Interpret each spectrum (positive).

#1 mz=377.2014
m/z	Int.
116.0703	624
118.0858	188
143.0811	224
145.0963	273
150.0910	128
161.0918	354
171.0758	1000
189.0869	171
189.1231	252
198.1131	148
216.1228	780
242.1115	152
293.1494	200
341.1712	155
Best ion formula, uncertain: C15H29N4O7+. Elutes at 0.5 min.
Peak formulas, by exact mass: 242.1115 C10H16N3O4+ | 216.1228 C10H18NO4+ | 189.1231 C8H17N2O3+ | 189.0869 C7H13N2O4+ | 171.0758 C7H11N2O3+ | 161.0918 C6H13N2O3+ | 150.0910 C9H12NO+ | 145.0963 C6H13N2O2+ | 143.0811 C6H11N2O2+ | 118.0858 C5H12NO2+ | 116.0703 C5H10NO2+
Possible structures for C15H28N4O7 [M+H]+ (probability): CC(NC(=O)C(NC(=O)C(N)CO)C(C)O)C(=O)NC(C(=O)O)C(C)C (in silico): 0.15 | something else: 0.85

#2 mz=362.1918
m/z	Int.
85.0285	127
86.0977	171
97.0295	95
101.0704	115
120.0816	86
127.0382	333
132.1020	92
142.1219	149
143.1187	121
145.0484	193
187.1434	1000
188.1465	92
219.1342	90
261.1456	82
Ion C15H28N3O7+, likely [M+H]+ of C15H27N3O7; structure open. A better scan would help confirm this. Elutes at 0.5 min.
Peak formulas, by exact mass: 219.1342 C9H19N2O4+ | 187.1434 C9H19N2O2+ | 145.0484 C6H9O4+ | 142.1219 C8H16NO+ | 132.1020 C6H14NO2+ | 127.0382 C6H7O3+ | 120.0816 C8H10N+ | 101.0704 C4H9N2O+ | 85.0285 C4H5O2+

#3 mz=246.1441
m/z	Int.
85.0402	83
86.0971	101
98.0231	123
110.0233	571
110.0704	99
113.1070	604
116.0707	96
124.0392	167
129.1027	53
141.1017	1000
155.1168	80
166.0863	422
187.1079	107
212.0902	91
[M+H]+ of C10H19N3O4; a weak lead is Asn-Leu, CC(C)CC(NC(=O)C(N)CC(N)=O)C(=O)O or something close to it. Elutes at 0.6 min.
Peak formulas, by exact mass: 187.1079 C8H15N2O3+ (C2H5NO lost) | 166.0863 C9H12NO2+ (CH8N2O2 lost) | 155.1168 C8H15N2O+ (C2H5NO3 lost) | 141.1017 C7H13N2O+ | 129.1027 C6H13N2O+ | 124.0392 C6H6NO2+ | 116.0707 C5H10NO2+ | 113.1070 C6H13N2+ | 110.0704 C5H8N3+ | 110.0233 C5H4NO2+ | 98.0231 C4H4NO2+ | 86.0971 C5H12N+ | 85.0402 C3H5N2O+
Possible structures for C10H19N3O4 [M+H]+ (probability): Asn-Leu, CC(C)CC(NC(=O)C(N)CC(N)=O)C(=O)O: 0.65 | Asparaginyl-Isoleucine, CCC(C)C(NC(=O)C(N)CC(N)=O)C(=O)O: 0.04 | something else: 0.31

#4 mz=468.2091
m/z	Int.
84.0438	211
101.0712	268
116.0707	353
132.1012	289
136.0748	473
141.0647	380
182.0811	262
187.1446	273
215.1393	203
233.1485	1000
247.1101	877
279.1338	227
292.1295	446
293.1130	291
Ion C20H30N5O8+, likely [M+H]+ of C20H29N5O8; structure open. Class: Polypeptides. A better scan would help confirm this. Elutes at 0.6 min.
Peak formulas, by exact mass: 233.1485 C10H21N2O4+ | 215.1393 C10H19N2O3+ | 187.1446 C9H19N2O2+ | 182.0811 C9H12NO3+ | 141.0647 C6H9N2O2+ | 136.0748 C8H10NO+ | 132.1012 C6H14NO2+ | 116.0707 C5H10NO2+ | 101.0712 C4H9N2O+ | 84.0438 C4H6NO+
Possible structures for C20H29N5O8 [M+H]+ (probability): CC(O)C(NC(=O)CN)C(=O)NC(CCC(N)=O)C(=O)NC(Cc1ccc(O)cc1)C(=O)O (in silico): 0.16 | something else: 0.84

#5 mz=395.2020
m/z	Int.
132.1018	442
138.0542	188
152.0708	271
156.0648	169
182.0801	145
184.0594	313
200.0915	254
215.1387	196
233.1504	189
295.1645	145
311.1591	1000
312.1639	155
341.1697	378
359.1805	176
Ion C16H31N2O9+, likely [M+H]+ of C16H30N2O9; structure open. Class: Carboxylic acids and derivatives. Elutes at 0.7 min.
Peak formulas, by exact mass: 359.1805 C16H27N2O7+ (2 H2O lost) | 341.1697 C16H25N2O6+ (3 H2O lost) | 311.1591 C15H23N2O5+ (CH8O4 lost) | 295.1645 C15H23N2O4+ | 215.1387 C10H19N2O3+ | 200.0915 C9H14NO4+ | 184.0594 C8H10NO4+ | 182.0801 C9H12NO3+ | 156.0648 C7H10NO3+ | 152.0708 C8H10NO2+ | 138.0542 C7H8NO2+ | 132.1018 C6H14NO2+

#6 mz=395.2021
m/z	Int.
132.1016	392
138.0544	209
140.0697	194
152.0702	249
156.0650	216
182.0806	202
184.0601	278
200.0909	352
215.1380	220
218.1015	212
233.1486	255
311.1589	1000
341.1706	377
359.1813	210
Ion C16H31N2O9+, likely [M+H]+ of C16H30N2O9; structure open. Class: Carboxylic acids and derivatives. Elutes at 0.7 min.
Peak formulas, by exact mass: 359.1813 C16H27N2O7+ (2 H2O lost) | 341.1706 C16H25N2O6+ (3 H2O lost) | 311.1589 C15H23N2O5+ (CH8O4 lost) | 233.1486 C10H21N2O4+ | 218.1015 C9H16NO5+ | 215.1380 C10H19N2O3+ | 200.0909 C9H14NO4+ | 184.0601 C8H10NO4+ | 182.0806 C9H12NO3+ | 156.0650 C7H10NO3+ | 152.0702 C8H10NO2+ | 140.0697 C7H10NO2+ | 138.0544 C7H8NO2+ | 132.1016 C6H14NO2+

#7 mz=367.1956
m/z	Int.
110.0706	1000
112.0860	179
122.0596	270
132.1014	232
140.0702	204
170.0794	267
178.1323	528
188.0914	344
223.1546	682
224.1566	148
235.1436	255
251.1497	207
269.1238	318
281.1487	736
Best ion formula, uncertain: C15H28N4NaO5+. Another ion of the same compound would help confirm this. Elutes at 0.7 min.
Peak formulas, by exact mass: 281.1487 C14H21N2O4+ (CH7N2NaO lost) | 251.1497 C12H19N4O2+ | 235.1436 C13H19N2O2+ | 188.0914 C8H14NO4+ | 178.1323 C10H16N3+ | 140.0702 C7H10NO2+ | 132.1014 C6H14NO2+ | 122.0596 C7H8NO+ | 112.0860 C5H10N3+ | 110.0706 C5H8N3+

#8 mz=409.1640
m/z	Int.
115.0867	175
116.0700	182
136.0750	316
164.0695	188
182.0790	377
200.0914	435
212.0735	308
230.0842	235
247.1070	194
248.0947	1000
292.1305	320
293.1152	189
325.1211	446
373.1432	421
Precursor loses 2 H2O to 373.1432. Small ions: 116.0700 C5H10NO2+, 115.0867 C5H11N2O+. Tentative formulas, best first: C16H29N2O8S+ (score 0.09, explains 100%). Elutes at 0.7 min.

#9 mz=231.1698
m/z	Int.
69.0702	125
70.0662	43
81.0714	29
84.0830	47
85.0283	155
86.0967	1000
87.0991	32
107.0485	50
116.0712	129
[M+H]+ of C11H22N2O3; a weak lead is ValylIsoleucine, CCC(C)C(NC(=O)C(N)C(C)C)C(=O)O or something close to it. Class: Carboxylic acids and derivatives. Elutes at 0.7 min.
Peak formulas, by exact mass: 116.0712 C5H10NO2+ | 107.0485 C7H7O+ | 86.0967 C5H12N+ | 85.0283 C4H5O2+ | 70.0662 C4H8N+ | 69.0702 C5H9+

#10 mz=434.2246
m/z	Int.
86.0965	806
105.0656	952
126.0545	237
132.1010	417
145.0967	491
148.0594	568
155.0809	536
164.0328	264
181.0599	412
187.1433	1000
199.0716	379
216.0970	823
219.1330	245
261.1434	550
Ion C17H32N5O8+, likely [M+H]+ of C17H31N5O8; structure open. Elutes at 0.8 min.
Peak formulas, by exact mass: 261.1434 C11H21N2O5+ | 219.1330 C9H19N2O4+ | 216.0970 C8H14N3O4+ | 199.0716 C8H11N2O4+ | 187.1433 C9H19N2O2+ | 181.0599 C8H9N2O3+ | 164.0328 C8H6NO3+ | 155.0809 C7H11N2O2+ | 145.0967 C6H13N2O2+ | 132.1010 C6H14NO2+ | 126.0545 C6H8NO2+ | 105.0656 C3H9N2O2+ | 86.0965 C5H12N+

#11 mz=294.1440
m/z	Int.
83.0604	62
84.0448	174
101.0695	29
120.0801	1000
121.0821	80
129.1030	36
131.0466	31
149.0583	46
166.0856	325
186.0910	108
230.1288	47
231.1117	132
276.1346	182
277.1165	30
Likely Gln-Phe, NC(=O)CCC(N)C(=O)NC(Cc1ccccc1)C(=O)O or a close isomer (C14H19N3O4, [M+H]+). Class: Carboxylic acids and derivatives. Elutes at 0.9 min.
Peak formulas, by exact mass: 276.1346 C14H18N3O3+ (H2O lost) | 231.1117 C13H15N2O2+ (CH5NO2 lost) | 230.1288 C13H16N3O+ (CH2O2 + H2O lost) | 186.0910 C12H12NO+ | 166.0856 C9H12NO2+ | 149.0583 C9H9O2+ | 120.0801 C8H10N+ | 84.0448 C4H6NO+ | 83.0604 C4H7N2+
Possible structures for C14H19N3O4 [M+H]+ (probability): Gln-Phe, NC(=O)CCC(N)C(=O)NC(Cc1ccccc1)C(=O)O: 0.75 | something else: 0.25

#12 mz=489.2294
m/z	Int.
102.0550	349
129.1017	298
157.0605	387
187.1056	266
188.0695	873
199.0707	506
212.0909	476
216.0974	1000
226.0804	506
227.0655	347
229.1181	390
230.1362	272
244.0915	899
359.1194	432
[M+H]+ of C19H32N6O9; a weak lead is CCC(C)C(NC(=O)C(CC(N)=O)NC(=O)C(CCC(=O)O)NC(=O)C(N)CC(N)=O)C(=O)O or something close to it. Elutes at 0.9 min.
Peak formulas, by exact mass: 244.0915 C9H14N3O5+ | 226.0804 C9H12N3O4+ | 216.0974 C8H14N3O4+ | 188.0695 C11H10NO2+ | 187.1056 C8H15N2O3+ | 157.0605 C6H9N2O3+ | 129.1017 C6H13N2O+ | 102.0550 C4H8NO2+
Possible structures for C19H32N6O9 [M+H]+ (probability): CCC(C)C(NC(=O)C(CC(N)=O)NC(=O)C(CCC(=O)O)NC(=O)C(N)CC(N)=O)C(=O)O: 0.25 | CC(C)CC(NC(=O)C(CC(N)=O)NC(=O)C(CCC(=O)O)NC(=O)C(N)CC(N)=O)C(=O)O (in silico): 0.08 | something else: 0.67

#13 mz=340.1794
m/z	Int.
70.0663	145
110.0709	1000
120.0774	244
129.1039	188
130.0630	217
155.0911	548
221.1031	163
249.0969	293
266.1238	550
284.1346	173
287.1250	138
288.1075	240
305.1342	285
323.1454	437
Likely metal adduct ion. Elutes at 1.0 min.

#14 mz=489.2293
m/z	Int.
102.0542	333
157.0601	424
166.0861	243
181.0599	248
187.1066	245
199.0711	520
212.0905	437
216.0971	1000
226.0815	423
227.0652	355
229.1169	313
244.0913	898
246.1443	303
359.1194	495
[M+H]+ of C19H32N6O9; a weak lead is CCC(C)C(NC(=O)C(CC(N)=O)NC(=O)C(CCC(=O)O)NC(=O)C(N)CC(N)=O)C(=O)O or something close to it. Elutes at 1.0 min.
Peak formulas, by exact mass: 246.1443 C10H20N3O4+ | 244.0913 C9H14N3O5+ | 226.0815 C9H12N3O4+ | 216.0971 C8H14N3O4+ | 187.1066 C8H15N2O3+ | 181.0599 C8H9N2O3+ | 166.0861 C9H12NO2+ | 157.0601 C6H9N2O3+ | 102.0542 C4H8NO2+
Possible structures for C19H32N6O9 [M+H]+ (probability): CCC(C)C(NC(=O)C(CC(N)=O)NC(=O)C(CCC(=O)O)NC(=O)C(N)CC(N)=O)C(=O)O: 0.25 | CC(C)CC(NC(=O)C(CC(N)=O)NC(=O)C(CCC(=O)O)NC(=O)C(N)CC(N)=O)C(=O)O (in silico): 0.08 | something else: 0.67

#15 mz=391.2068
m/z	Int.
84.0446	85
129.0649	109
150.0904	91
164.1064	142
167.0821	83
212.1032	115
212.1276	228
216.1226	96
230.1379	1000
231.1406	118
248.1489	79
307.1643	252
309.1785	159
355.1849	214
Ion C17H31N2O8+, likely [M+H]+ of C17H30N2O8; structure open. Class: Carboxylic acids and derivatives. Elutes at 1.0 min.
Peak formulas, by exact mass: 355.1849 C17H27N2O6+ (2 H2O lost) | 309.1785 C16H25N2O4+ (CH6O4 lost) | 307.1643 C16H23N2O4+ (CH8O4 lost) | 248.1489 C11H22NO5+ | 230.1379 C11H20NO4+ | 216.1226 C10H18NO4+ | 212.1276 C11H18NO3+ | 167.0821 C8H11N2O2+ | 164.1064 C10H14NO+ | 150.0904 C9H12NO+ | 129.0649 C5H9N2O2+ | 84.0446 C4H6NO+
Possible structures for C17H30N2O8 [M+H]+ (probability): CC(C)CC(NCC(=O)C(O)C(O)C(O)CO)C(=O)N1CCCC1C(=O)O (in silico): 0.15 | something else: 0.85

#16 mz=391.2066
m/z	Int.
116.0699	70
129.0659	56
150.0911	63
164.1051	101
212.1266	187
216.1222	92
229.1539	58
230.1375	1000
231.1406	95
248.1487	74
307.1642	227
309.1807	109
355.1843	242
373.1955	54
Ion C17H31N2O8+, likely [M+H]+ of C17H30N2O8; structure open. Class: Carboxylic acids and derivatives. Elutes at 1.0 min.
Peak formulas, by exact mass: 373.1955 C17H29N2O7+ (H2O lost) | 355.1843 C17H27N2O6+ (2 H2O lost) | 309.1807 C16H25N2O4+ (CH6O4 lost) | 307.1642 C16H23N2O4+ (CH8O4 lost) | 248.1487 C11H22NO5+ | 230.1375 C11H20NO4+ | 229.1539 C11H21N2O3+ | 216.1222 C10H18NO4+ | 212.1266 C11H18NO3+ | 164.1051 C10H14NO+ | 150.0911 C9H12NO+ | 129.0659 C5H9N2O2+ | 116.0699 C5H10NO2+
Possible structures for C17H30N2O8 [M+H]+ (probability): CC(C)CC(NCC(=O)C(O)C(O)C(O)CO)C(=O)N1CCCC1C(=O)O (in silico): 0.15 | something else: 0.85

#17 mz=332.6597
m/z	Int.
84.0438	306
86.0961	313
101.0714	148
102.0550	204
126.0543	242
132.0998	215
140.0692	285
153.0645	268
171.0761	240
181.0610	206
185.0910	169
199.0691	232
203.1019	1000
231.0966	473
Small ions: 102.0550 C4H8NO2+, 101.0714 C4H9N2O+, 86.0961 C5H12N+. Commonly read as 86.0961 (leucine or isoleucine immonium), though other structures fit. Elutes at 1.1 min.

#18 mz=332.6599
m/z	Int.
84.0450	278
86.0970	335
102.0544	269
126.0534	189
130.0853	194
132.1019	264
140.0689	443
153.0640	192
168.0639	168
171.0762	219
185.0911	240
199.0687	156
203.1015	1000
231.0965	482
Small ions: 102.0544 C4H8NO2+, 86.0970 C5H12N+, 84.0450 C4H6NO+. Commonly read as 86.0970 (leucine or isoleucine immonium), 84.0450 (glutamate or glutamine fragment), though other structures fit. Elutes at 1.1 min.

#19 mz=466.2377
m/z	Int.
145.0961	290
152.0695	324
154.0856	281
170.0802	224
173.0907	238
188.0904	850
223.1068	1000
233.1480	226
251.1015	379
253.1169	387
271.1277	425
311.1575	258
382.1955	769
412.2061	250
Precursor loses 3 H2O to 412.2061. Elutes at 1.1 min.

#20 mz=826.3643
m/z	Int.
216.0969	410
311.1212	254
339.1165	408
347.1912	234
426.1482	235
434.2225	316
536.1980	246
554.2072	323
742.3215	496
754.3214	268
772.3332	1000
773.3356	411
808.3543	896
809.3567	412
Precursor loses H2O to 808.3543, 3 H2O to 772.3332. Elutes at 1.1 min.

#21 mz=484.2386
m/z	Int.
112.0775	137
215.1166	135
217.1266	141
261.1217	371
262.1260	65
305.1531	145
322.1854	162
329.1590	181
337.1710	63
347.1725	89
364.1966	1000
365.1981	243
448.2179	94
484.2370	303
Best ion formula, uncertain: C21H34N5O8+. Elutes at 1.1 min.
Peak formulas, by exact mass: 484.2370 C21H34N5O8+ (precursor) | 448.2179 C21H30N5O6+ (2 H2O lost) | 329.1590 C16H25O7+ | 322.1854 C15H24N5O3+ | 261.1217 C14H17N2O3+ | 217.1266 C8H17N4O3+ | 215.1166 C13H15N2O+

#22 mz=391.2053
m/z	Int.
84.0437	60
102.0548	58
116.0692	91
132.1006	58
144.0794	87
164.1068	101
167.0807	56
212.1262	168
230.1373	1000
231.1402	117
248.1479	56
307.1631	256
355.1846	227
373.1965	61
Ion C17H31N2O8+, likely [M+H]+ of C17H30N2O8; structure open. Class: Carboxylic acids and derivatives. Elutes at 1.2 min.
Peak formulas, by exact mass: 373.1965 C17H29N2O7+ (H2O lost) | 355.1846 C17H27N2O6+ (2 H2O lost) | 307.1631 C16H23N2O4+ (CH8O4 lost) | 248.1479 C11H22NO5+ | 230.1373 C11H20NO4+ | 212.1262 C11H18NO3+ | 167.0807 C8H11N2O2+ | 164.1068 C10H14NO+ | 144.0794 C10H10N+ | 132.1006 C6H14NO2+ | 116.0692 C5H10NO2+ | 102.0548 C4H8NO2+ | 84.0437 C4H6NO+
Possible structures for C17H30N2O8 [M+H]+ (probability): CC(C)CC(NCC(=O)C(O)C(O)C(O)CO)C(=O)N1CCCC1C(=O)O (in silico): 0.15 | something else: 0.85

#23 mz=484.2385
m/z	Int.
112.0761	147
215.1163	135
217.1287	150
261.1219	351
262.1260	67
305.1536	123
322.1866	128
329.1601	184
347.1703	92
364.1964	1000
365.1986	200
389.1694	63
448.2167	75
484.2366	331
Best ion formula, uncertain: C21H34N5O8+. Elutes at 1.2 min.
Peak formulas, by exact mass: 484.2366 C21H34N5O8+ (precursor) | 448.2167 C21H30N5O6+ (2 H2O lost) | 389.1694 C20H25N2O6+ (CH9N3O2 lost) | 322.1866 C15H24N5O3+ | 261.1219 C14H17N2O3+ | 217.1287 C8H17N4O3+ | 215.1163 C13H15N2O+ | 112.0761 C6H10NO+

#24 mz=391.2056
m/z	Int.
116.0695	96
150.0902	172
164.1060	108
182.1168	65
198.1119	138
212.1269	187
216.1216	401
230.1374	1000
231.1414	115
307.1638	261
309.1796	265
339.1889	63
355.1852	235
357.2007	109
Ion C17H31N2O8+, likely [M+H]+ of C17H30N2O8; structure open. Class: Carboxylic acids and derivatives. Elutes at 1.3 min.
Peak formulas, by exact mass: 355.1852 C17H27N2O6+ (2 H2O lost) | 309.1796 C16H25N2O4+ (CH6O4 lost) | 307.1638 C16H23N2O4+ (CH8O4 lost) | 230.1374 C11H20NO4+ | 216.1216 C10H18NO4+ | 212.1269 C11H18NO3+ | 198.1119 C10H16NO3+ | 182.1168 C10H16NO2+ | 164.1060 C10H14NO+ | 150.0902 C9H12NO+ | 116.0695 C5H10NO2+
Possible structures for C17H30N2O8 [M+H]+ (probability): CC(C)CC(NCC(=O)C(O)C(O)C(O)CO)C(=O)N1CCCC1C(=O)O (in silico): 0.17 | CCC(C)C(NCC(=O)C(O)C(O)C(O)CO)C(=O)N1CCCC1C(=O)O (in silico): 0.03 | something else: 0.80

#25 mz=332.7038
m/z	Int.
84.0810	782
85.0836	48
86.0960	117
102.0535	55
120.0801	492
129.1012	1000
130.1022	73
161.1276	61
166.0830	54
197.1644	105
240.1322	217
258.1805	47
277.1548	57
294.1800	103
Small ions: 120.0801 C8H10N+, 102.0535 C4H8NO2+, 86.0960 C5H12N+, 84.0810 C5H10N+. Commonly read as 120.0801 (phenylalanine immonium), 84.0810 (lysine or pipecolate immonium), though other structures fit. Elutes at 1.3 min.

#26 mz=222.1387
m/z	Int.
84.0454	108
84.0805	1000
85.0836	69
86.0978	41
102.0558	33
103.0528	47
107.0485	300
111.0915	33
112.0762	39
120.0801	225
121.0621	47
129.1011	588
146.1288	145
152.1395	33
Small ions: 146.1288 C6H16N3O+, 84.0805 C5H10N+. Commonly read as 84.0805 (lysine or pipecolate immonium), though other structures fit. Elutes at 1.4 min.

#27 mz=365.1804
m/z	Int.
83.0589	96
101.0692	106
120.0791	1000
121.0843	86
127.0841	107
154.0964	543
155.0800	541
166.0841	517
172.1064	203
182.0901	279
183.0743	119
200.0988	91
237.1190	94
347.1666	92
Likely Gln-Ala-Phe, CC(NC(=O)C(N)CCC(N)=O)C(=O)NC(Cc1ccccc1)C(=O)O or a close isomer (C17H24N4O5, [M+H]+). Class: Polypeptides. Elutes at 1.4 min.
Peak formulas, by exact mass: 347.1666 C17H23N4O4+ (H2O lost) | 237.1190 C7H17N4O5+ | 183.0743 C8H11N2O3+ | 182.0901 C8H12N3O2+ | 172.1064 C7H14N3O2+ | 155.0800 C7H11N2O2+ | 154.0964 C7H12N3O+ | 120.0791 C8H10N+ | 101.0692 C4H9N2O+ | 83.0589 C4H7N2+
Possible structures for C17H24N4O5 [M+H]+ (probability): Gln-Ala-Phe, CC(NC(=O)C(N)CCC(N)=O)C(=O)NC(Cc1ccccc1)C(=O)O: 0.74 | something else: 0.26

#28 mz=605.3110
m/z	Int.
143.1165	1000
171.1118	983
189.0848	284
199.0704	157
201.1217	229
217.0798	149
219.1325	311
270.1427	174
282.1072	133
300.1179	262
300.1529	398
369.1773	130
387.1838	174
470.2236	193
Ion C25H45N6O11+, likely [M+H]+ of C25H44N6O11; structure open. Elutes at 1.4 min.
Peak formulas, by exact mass: 470.2236 C20H32N5O8+ | 369.1773 C16H25N4O6+ | 300.1529 C13H22N3O5+ | 300.1179 C12H18N3O6+ | 282.1072 C12H16N3O5+ | 270.1427 C12H20N3O4+ | 201.1217 C9H17N2O3+ | 189.0848 C7H13N2O4+ | 171.1118 C8H15N2O2+ | 143.1165 C7H15N2O+

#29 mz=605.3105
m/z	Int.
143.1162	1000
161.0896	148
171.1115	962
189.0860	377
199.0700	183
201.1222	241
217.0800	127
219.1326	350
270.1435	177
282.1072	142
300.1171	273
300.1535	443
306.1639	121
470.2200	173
Ion C25H45N6O11+, likely [M+H]+ of C25H44N6O11; structure open. Elutes at 1.5 min.
Peak formulas, by exact mass: 470.2200 C20H32N5O8+ | 306.1639 C12H24N3O6+ | 300.1535 C13H22N3O5+ | 300.1171 C12H18N3O6+ | 282.1072 C12H16N3O5+ | 270.1435 C12H20N3O4+ | 201.1222 C9H17N2O3+ | 171.1115 C8H15N2O2+ | 143.1162 C7H15N2O+

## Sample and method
Organism: Mus musculus
Instrument: impact
Method: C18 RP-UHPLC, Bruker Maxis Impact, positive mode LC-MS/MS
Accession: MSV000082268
